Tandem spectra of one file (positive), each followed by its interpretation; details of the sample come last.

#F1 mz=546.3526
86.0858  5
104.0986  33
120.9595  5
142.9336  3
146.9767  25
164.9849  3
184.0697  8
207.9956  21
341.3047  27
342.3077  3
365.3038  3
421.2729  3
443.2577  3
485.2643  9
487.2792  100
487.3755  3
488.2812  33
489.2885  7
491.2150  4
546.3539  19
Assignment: Tentatively the lipid LPC 18:0 (C26H54NO7P, [M+Na]+). tR 7.2 min.
Fragment ions: 546.3539 precursor; 487.2792 C23H45NaO7P+; 341.3047 C21H41O3+

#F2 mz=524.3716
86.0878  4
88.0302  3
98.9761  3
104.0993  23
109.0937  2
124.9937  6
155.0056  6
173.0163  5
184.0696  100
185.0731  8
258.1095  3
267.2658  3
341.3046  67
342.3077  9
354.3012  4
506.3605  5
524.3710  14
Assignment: Ion formula C26H55NO7P+; adduct and structure open. A better scan would help confirm this. tR 7.3 min.

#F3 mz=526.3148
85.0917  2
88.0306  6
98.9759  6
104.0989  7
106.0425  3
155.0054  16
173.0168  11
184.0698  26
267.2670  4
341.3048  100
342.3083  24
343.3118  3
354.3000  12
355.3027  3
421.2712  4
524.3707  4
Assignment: Tentatively the lipid LPS 18:0 (C24H48NO9P, [M+H]+). tR 7.3 min.
Fragment ions: 354.3000 C21H40NO3+; 341.3048 C21H41O3+

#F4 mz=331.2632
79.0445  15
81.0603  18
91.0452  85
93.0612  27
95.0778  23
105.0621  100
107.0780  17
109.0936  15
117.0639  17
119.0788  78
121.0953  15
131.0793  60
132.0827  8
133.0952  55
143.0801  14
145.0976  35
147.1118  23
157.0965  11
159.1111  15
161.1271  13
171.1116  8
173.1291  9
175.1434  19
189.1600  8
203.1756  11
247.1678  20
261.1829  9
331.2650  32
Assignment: Ion formula C22H35O2+; adduct and structure open. A better scan would help confirm this. Some main peaks are unassigned, so the spectrum may be mixed. tR 7.3 min.

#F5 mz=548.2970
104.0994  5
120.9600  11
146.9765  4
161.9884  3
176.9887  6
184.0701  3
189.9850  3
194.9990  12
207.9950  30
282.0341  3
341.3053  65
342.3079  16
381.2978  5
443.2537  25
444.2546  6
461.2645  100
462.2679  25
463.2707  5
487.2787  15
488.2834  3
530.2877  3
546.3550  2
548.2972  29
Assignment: Tentatively the lipid LPS 18:0 (C24H48NO9P, [M+Na]+). tR 7.3 min.
Fragment ions: 548.2972 precursor; 487.2787 C23H45NaO7P+; 381.2978 C21H42NaO4+; 341.3053 C21H41O3+

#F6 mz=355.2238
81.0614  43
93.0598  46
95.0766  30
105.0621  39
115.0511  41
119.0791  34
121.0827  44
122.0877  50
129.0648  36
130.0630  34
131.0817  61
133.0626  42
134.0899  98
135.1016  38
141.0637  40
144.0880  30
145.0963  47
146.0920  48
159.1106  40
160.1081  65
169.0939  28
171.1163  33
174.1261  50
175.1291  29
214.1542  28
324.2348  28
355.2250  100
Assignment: Ion formula probably C21H32NaO3+. A better scan would help confirm this. Some main peaks are unassigned, so the spectrum may be mixed. tR 7.4 min.

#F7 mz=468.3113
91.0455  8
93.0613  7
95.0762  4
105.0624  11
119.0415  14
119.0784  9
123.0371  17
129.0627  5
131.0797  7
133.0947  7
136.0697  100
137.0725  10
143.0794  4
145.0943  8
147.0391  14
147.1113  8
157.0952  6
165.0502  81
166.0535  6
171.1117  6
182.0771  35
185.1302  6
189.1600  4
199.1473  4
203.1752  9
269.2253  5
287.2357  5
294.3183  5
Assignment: Ion formula probably C29H42NO4+. Some main peaks are unassigned, so the spectrum may be mixed. tR 7.4 min.

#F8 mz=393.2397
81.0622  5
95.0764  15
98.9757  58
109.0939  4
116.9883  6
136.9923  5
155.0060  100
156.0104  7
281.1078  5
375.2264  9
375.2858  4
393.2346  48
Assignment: Ion formula C19H38O6P+; adduct and structure open. A better scan would help confirm this. tR 7.4 min.

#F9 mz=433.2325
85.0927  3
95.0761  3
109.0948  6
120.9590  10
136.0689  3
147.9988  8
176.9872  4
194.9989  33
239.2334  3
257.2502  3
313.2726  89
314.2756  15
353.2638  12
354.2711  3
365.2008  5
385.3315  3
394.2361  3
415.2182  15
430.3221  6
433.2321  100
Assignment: Ion formula probably C19H39NaO7P+. A better scan would help confirm this. tR 7.4 min.

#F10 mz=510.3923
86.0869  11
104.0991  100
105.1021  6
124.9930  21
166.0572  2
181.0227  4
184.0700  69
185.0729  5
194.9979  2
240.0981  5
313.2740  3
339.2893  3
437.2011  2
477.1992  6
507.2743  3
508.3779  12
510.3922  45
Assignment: Ion formula C26H57NO6P+; adduct and structure open. Some main peaks are unassigned, so the spectrum may be mixed. tR 7.5 min.

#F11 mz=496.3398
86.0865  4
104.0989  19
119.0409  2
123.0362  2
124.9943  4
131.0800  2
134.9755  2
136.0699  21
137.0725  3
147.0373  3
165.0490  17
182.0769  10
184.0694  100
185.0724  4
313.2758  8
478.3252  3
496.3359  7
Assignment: Ion formula C24H51NO7P+; adduct and structure open. tR 7.5 min.

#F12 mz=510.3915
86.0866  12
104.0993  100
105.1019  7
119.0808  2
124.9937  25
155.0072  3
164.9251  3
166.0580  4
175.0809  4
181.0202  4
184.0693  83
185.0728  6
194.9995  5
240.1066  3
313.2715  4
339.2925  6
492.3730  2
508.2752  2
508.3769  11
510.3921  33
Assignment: Ion formula C26H57NO6P+; adduct and structure open. Some main peaks are unassigned, so the spectrum may be mixed. tR 7.5 min.

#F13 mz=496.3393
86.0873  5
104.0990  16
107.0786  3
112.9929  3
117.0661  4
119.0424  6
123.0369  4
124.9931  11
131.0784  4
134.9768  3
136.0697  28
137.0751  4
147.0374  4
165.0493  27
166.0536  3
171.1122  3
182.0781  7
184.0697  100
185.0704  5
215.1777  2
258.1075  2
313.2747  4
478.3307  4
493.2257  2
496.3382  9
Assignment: Ion formula C24H51NO7P+; adduct and structure open. tR 7.5 min.

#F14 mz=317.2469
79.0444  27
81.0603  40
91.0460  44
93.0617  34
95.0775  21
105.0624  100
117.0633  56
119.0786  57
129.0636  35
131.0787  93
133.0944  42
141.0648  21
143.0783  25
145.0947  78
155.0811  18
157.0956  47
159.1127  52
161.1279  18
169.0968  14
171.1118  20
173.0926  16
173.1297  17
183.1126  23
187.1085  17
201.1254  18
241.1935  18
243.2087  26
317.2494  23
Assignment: Ion formula probably C21H33O2+. A better scan would help confirm this. Some main peaks are unassigned, so the spectrum may be mixed. tR 7.7 min.

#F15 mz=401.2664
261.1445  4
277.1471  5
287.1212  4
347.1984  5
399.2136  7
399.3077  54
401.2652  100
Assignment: Ion formula probably C23H38NaO4+. A better scan would help confirm this. tR 7.7 min.

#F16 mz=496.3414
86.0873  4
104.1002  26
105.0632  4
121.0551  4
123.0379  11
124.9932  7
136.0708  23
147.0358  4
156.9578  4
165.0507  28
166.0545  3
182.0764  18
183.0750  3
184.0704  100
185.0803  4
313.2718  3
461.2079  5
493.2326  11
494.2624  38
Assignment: Ion formula C24H51NO7P+; adduct and structure open. tR 7.8 min.

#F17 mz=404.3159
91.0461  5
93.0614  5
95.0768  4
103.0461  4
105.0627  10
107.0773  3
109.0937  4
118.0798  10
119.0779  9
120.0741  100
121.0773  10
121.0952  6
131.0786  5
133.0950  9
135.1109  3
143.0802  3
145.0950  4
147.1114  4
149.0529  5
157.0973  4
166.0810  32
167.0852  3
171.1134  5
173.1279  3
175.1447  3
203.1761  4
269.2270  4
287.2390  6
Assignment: Ion formula probably C25H42NO3+. Some main peaks are unassigned, so the spectrum may be mixed. tR 7.9 min.

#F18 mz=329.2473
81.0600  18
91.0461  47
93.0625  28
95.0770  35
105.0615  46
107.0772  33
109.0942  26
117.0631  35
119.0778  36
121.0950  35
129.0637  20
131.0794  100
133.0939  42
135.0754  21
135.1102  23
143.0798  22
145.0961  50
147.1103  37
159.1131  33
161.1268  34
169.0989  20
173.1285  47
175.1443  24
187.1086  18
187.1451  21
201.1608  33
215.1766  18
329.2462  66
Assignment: Ion formula probably C22H33O2+. Some main peaks are unassigned, so the spectrum may be mixed. tR 8.0 min.

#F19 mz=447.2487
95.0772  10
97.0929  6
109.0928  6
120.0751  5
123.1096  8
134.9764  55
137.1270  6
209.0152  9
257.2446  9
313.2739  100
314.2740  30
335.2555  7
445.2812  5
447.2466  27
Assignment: Tentatively CCCCCCCCCCCCCCCC(=O)OCC(O)COP(=O)(O)OC or a related isomer (C20H41O7P, [M+Na]+). Class: Glycerophospholipids. tR 8.0 min.
Possible structures for C20H41O7P [M+Na]+ (probability): CCCCCCCCCCCCCCCC(=O)OCC(O)COP(=O)(O)OC: 53%; CCCCCCCCCCCCCCCC(=O)OC(CO)COP(=O)(O)OC (in silico): 3%; other: 44%
Fragment ions: 447.2466 precursor; 335.2555 C19H36NaO3+; 313.2739 C19H37O3+

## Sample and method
Organism: Kyphosus vaigiensis
Acquired on: maXis
Preparation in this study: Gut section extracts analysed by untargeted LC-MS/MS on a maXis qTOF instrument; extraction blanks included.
Run details: treatment: mixed Sargassum and Gracilaria diet; material: gut (foregut or midgut); setting: farmed
Data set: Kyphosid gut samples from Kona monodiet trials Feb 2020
